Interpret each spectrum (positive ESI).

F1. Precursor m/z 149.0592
149.059; 100 = C9H9O2+ precursor
131.090; 1
129.996; 2
122.017; 3
119.995; 1
105.032; 15 = C7H5O+
102.055; 2
97.001; 1
95.052; 2
84.960; 1
Call: C9H9O2+; most likely C9H8O2 as [M+H]+. No structure assigned. Eluted at 0.6 min.
Ranked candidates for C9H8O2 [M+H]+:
- Vinyl benzoate, C=COC(=O)c1ccccc1 0.32
- something else 0.68

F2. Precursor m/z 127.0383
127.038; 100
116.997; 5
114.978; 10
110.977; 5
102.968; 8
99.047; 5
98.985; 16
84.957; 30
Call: Tentative composition C6H7O3+. This scan alone may not settle the call. Eluted at 0.6 min.

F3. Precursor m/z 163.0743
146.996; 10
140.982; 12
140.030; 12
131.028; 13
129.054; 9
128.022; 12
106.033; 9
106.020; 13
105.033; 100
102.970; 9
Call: Tentative formulas, best first: C10H11O2+ 0.24. Eluted at 0.7 min.

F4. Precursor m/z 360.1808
288.937; 7
265.181; 5
244.135; 5 = C15H18NO2+
240.980; 6
181.060; 6
170.997; 6
164.076; 17
163.076; 100 = C10H11O2+
127.049; 8
105.034; 28 = C7H5O+
Call: Tentative composition C20H26NO5+. This scan alone may not settle the call. Eluted at 0.7 min.

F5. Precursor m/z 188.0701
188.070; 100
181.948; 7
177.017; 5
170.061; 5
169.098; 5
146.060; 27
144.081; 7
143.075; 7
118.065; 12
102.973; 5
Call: Composition C11H10NO2+; not identified further. Eluted at 0.9 min.

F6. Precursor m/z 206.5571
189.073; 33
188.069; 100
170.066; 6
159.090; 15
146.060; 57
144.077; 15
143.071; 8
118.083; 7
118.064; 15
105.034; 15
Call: Unknown. Eluted at 1.0 min.

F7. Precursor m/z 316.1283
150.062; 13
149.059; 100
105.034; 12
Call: [M+H]+ of C18H18O5; best candidate, uncertain: Diethylene glycol dibenzoate, O=C(OCCOCCOC(=O)c1ccccc1)c1ccccc1. The selected precursor is its M+1 isotope peak. Eluted at 1.2 min.

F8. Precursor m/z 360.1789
357.022; 7
349.191; 7
340.379; 10
324.940; 6
254.139; 8 = C13H20NO4+
237.033; 8
181.007; 8
163.075; 100 = C10H11O2+
106.039; 8
105.031; 25
Call: [M+NH4]+ of C20H22O5; best candidate, uncertain: Di(propylene glycol) dibenzoate, CC(COCC(C)OC(=O)c1ccccc1)OC(=O)c1ccccc1. Likely class: Benzene and substituted derivatives. This scan alone may not settle the call. Eluted at 1.3 min.
Ranked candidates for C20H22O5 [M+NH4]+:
- Di(propylene glycol) dibenzoate, CC(COCC(C)OC(=O)c1ccccc1)OC(=O)c1ccccc1 0.55
- 2-(2-benzoyloxypropoxy)propyl benzoate, CC(COC(=O)c1ccccc1)OCC(C)OC(=O)c1ccccc1 0.09
- 2-(1-benzoyloxypropan-2-yloxy)propyl benzoate, CC(COC(=O)c1ccccc1)OC(C)COC(=O)c1ccccc1 0.04
- 3-(3-benzoyloxypropoxy)propyl benzoate, O=C(OCCCOCCCOC(=O)c1ccccc1)c1ccccc1 0.03
- something else 0.29

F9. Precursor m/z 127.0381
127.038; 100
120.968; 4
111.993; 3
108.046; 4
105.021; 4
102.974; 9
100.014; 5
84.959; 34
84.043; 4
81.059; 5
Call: Tentative composition C6H7O3+. This scan alone may not settle the call. Eluted at 1.3 min.

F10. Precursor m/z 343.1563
341.031; 3
297.254; 5
247.166; 3
229.075; 4
219.042; 5
164.076; 11
163.076; 100 = C10H11O2+
105.033; 18 = C7H5O+
99.034; 3
84.078; 4
Call: [M+H]+ of C20H22O5; best candidate, uncertain: Di(propylene glycol) dibenzoate, CC(COCC(C)OC(=O)c1ccccc1)OC(=O)c1ccccc1. This scan alone may not settle the call. Eluted at 1.4 min.
Ranked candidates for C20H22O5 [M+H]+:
- Di(propylene glycol) dibenzoate, CC(COCC(C)OC(=O)c1ccccc1)OC(=O)c1ccccc1 0.63
- 2-(2-benzoyloxypropoxy)propyl benzoate, CC(COC(=O)c1ccccc1)OCC(C)OC(=O)c1ccccc1 0.04
- 3-(3-benzoyloxypropoxy)propyl benzoate, O=C(OCCCOCCCOC(=O)c1ccccc1)c1ccccc1 0.03
- something else 0.30

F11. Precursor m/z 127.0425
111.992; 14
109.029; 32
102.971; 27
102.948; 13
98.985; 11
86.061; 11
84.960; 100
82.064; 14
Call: Unknown. Eluted at 1.6 min.

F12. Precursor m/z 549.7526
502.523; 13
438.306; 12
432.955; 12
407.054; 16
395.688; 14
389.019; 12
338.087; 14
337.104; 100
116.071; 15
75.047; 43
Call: Small ions: 116.071 C5H10NO2+. Eluted at 2.0 min.

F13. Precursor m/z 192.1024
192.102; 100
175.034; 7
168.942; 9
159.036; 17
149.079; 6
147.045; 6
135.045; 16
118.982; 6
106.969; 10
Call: Tentative composition C11H14NO2+. Eluted at 2.0 min.

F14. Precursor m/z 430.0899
407.066; 12
257.071; 11
255.062; 27
254.092; 11 = C14H12N3O2+
254.058; 100 = C10H12N3O3S+
158.023; 11
156.011; 24 = C6H6NO2S+
149.059; 11 = C9H9O2+
108.041; 13
99.054; 21
Call: [M+H]+ of C16H19N3O9S; best candidate, uncertain: Cc1cc(N(C2OC(C(=O)O)C(O)C(O)C2O)S(=O)(=O)c2ccc(N)cc2)no1. This scan alone may not settle the call. Eluted at 2.1 min.
Ranked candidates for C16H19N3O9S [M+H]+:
- Cc1cc(N(C2OC(C(=O)O)C(O)C(O)C2O)S(=O)(=O)c2ccc(N)cc2)no1 0.62
- Cc1cc(N(C(=O)C2OC(O)C(O)C(O)C2O)S(=O)(=O)c2ccc(N)cc2)no1 0.03
- something else 0.35

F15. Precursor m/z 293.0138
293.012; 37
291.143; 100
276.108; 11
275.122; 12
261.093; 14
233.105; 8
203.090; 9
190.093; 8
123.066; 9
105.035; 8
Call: Tentative composition C9H10N4NaO2S2+. This scan alone may not settle the call. Some main peaks are unassigned, so the spectrum may be mixed. Eluted at 2.2 min.

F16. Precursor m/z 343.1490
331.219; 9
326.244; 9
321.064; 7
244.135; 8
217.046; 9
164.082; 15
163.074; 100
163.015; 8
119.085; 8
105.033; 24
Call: No annotation. Eluted at 2.2 min.

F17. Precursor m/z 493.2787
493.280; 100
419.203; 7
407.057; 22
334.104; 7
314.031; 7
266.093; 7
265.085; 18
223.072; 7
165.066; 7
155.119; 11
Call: Tentative composition C28H37N4O4+. This scan alone may not settle the call. Eluted at 2.4 min.

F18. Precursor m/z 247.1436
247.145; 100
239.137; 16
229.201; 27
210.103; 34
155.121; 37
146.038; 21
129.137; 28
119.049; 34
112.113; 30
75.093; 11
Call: Tentative composition C14H19N2O2+. This scan alone may not settle the call. Some main peaks are unassigned, so the spectrum may be mixed. Eluted at 2.5 min.

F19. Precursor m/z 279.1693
228.065; 9
201.041; 9
194.943; 10
193.075; 9
157.009; 11
137.116; 11
120.080; 100 = C8H10N+
111.077; 11
95.042; 9
86.096; 28 = C5H12N+
Call: C15H23N2O3+; most likely C15H22N2O3 as [M+H]+. No structure assigned. Likely class: Carboxylic acids and derivatives. Eluted at 2.5 min.

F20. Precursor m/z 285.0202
285.022; 32 = C10H10ClN4O2S+ precursor
158.005; 6
157.014; 10
156.012; 100 = C6H6NO2S+
108.044; 14 = C6H6NO+
92.050; 12 = C6H6N+
Call: Likely Sulfachloropyridazine, Nc1ccc(S(=O)(=O)Nc2ccc(Cl)nn2)cc1 (C10H9ClN4O2S, [M+H]+). Likely class: Benzene and substituted derivatives. Eluted at 2.5 min.
Ranked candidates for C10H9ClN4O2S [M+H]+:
- Sulfachloropyridazine, Nc1ccc(S(=O)(=O)Nc2ccc(Cl)nn2)cc1 0.89
- Sulfaclozine, Nc1ccc(S(=O)(=O)Nc2cncc(Cl)n2)cc1 0.04
- something else 0.07

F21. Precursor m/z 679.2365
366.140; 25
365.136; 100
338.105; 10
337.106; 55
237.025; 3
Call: Tentative formulas, best first: C34H40NaO13+ 0.13. Eluted at 2.7 min.

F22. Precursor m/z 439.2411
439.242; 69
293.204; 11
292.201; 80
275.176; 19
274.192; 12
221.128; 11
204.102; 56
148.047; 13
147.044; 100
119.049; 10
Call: [M+H]+ of C25H31N3O4; a weak lead is Dicoumaroyl Spermidine, O=C(C=Cc1ccc(O)cc1)NCCCCNCCCNC(=O)C=Cc1ccc(O)cc1 or something close to it. The selected precursor is its M+1 isotope peak. Eluted at 2.8 min.

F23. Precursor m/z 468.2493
468.247; 100 = C26H34N3O5+ precursor
322.211; 17 = C17H28N3O3+
292.200; 17
275.172; 6
234.109; 16 = C8H16N3O5+
204.104; 7
178.059; 7
177.054; 25 = C10H9O3+
147.042; 12
145.028; 7 = C9H5O2+
Call: [M+H]+ of C26H33N3O5; a weak lead is COc1cc(C=CC(=O)NCCCCNCCCNC(=O)C=Cc2ccc(O)cc2)ccc1O or something close to it. Eluted at 2.8 min.
Ranked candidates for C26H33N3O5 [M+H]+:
- COc1cc(C=CC(=O)NCCCCNCCCNC(=O)C=Cc2ccc(O)cc2)ccc1O 0.20
- COc1cc(C=CC(=O)NCCCNCCCCNC(=O)C=Cc2ccc(O)cc2)ccc1O 0.16
- COc1cc(C=CC(=O)NCCCN(CCCCN)C(=O)C=Cc2ccc(O)cc2)ccc1O 0.11
- COc1cc(C=CC(=O)N(CCCCN)CCCNC(=O)C=Cc2ccc(O)cc2)ccc1O 0.09
- COc1cc(C=CC(=O)N(CCCN)CCCCNC(=O)C=Cc2ccc(O)cc2)ccc1O 0.08
- something else 0.36

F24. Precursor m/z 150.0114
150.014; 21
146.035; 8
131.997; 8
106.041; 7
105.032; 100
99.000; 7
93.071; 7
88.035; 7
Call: Tentative formulas, best first: C6H4N3S+ 0.14. Eluted at 2.9 min.

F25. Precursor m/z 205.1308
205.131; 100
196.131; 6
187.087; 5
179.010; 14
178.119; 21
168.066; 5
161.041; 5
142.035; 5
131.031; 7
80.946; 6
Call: Composition C10H18N2NaO+; not identified further. This scan alone may not settle the call. Eluted at 3.0 min.

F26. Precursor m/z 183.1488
183.150; 67 = C10H19N2O+ precursor
161.097; 14
159.973; 5
157.141; 8
156.138; 100 = C9H18NO+
149.986; 5
141.958; 12
137.136; 4
113.964; 5
95.040; 4
Call: C10H19N2O+; most likely C10H18N2O as [M+H]+. No structure assigned. This scan alone may not settle the call. Eluted at 3.0 min.

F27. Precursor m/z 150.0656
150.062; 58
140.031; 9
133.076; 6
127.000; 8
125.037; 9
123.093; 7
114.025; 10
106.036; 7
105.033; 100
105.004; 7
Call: Tentative composition C7H8N3O+. This scan alone may not settle the call. Eluted at 3.2 min.

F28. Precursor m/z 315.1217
150.063; 10
149.059; 100 = C9H9O2+
105.032; 10 = C7H5O+ benzoyl
Call: Likely Diethylene glycol dibenzoate, O=C(OCCOCCOC(=O)c1ccccc1)c1ccccc1 (C18H18O5, [M+H]+). Eluted at 3.3 min.
Ranked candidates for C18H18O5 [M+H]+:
- Diethylene glycol dibenzoate, O=C(OCCOCCOC(=O)c1ccccc1)c1ccccc1 0.84
- something else 0.16

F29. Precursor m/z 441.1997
441.200; 69 = C24H29N2O6+ precursor
399.165; 12
395.957; 12
380.066; 15
352.187; 12
266.155; 20 = C18H20NO+
265.157; 53 = C19H21O+
177.057; 100
145.028; 20 = C9H5O2+
117.034; 13 = C8H5O+
Call: [M+H]+ of C24H28N2O6; a weak lead is Diferuloyl putrescine, COc1cc(C=CC(=O)NCCCCNC(=O)C=Cc2ccc(O)c(OC)c2)ccc1O or something close to it. Eluted at 3.3 min.
Ranked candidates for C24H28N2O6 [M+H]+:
- Diferuloyl putrescine, COc1cc(C=CC(=O)NCCCCNC(=O)C=Cc2ccc(O)c(OC)c2)ccc1O 0.37
- COc1ccc(C=CC(=O)NCCCCNC(=O)C=Cc2ccc(OC)c(O)c2)cc1O 0.05
- something else 0.58

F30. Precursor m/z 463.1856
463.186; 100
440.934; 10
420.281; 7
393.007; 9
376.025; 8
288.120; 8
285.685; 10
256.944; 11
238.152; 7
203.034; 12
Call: Tentative composition C24H28N2NaO6+. This scan alone may not settle the call. Eluted at 3.4 min.

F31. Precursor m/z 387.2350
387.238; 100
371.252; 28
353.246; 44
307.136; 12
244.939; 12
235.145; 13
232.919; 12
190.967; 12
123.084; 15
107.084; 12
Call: Mass differences fit H2S to 353.246. Eluted at 3.6 min.

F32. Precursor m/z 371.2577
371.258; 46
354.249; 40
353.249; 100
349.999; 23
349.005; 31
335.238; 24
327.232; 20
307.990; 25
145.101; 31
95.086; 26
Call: Composition C24H35O3+; not identified further. Some main peaks are unassigned, so the spectrum may be mixed. Eluted at 3.6 min.

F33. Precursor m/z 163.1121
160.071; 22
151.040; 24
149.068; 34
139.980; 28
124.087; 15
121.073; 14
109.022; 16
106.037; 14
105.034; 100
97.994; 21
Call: Tentative composition C11H15O+. Eluted at 3.8 min.

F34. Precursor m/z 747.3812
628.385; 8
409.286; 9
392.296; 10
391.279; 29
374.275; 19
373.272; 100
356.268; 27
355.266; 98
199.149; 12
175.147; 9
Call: C36H59O16+; most likely C36H58O16 as [M+H]+. No structure assigned. Eluted at 3.8 min.

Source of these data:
Species: Homo sapiens
MS platform: impact
Run details: time: day 6; material: feces; method: C18 reverse phase, ESI positive, Maxis Impact HD; extract: ethanol-water (9:1); clinical group: healthy
Study: Malawi Legume Study
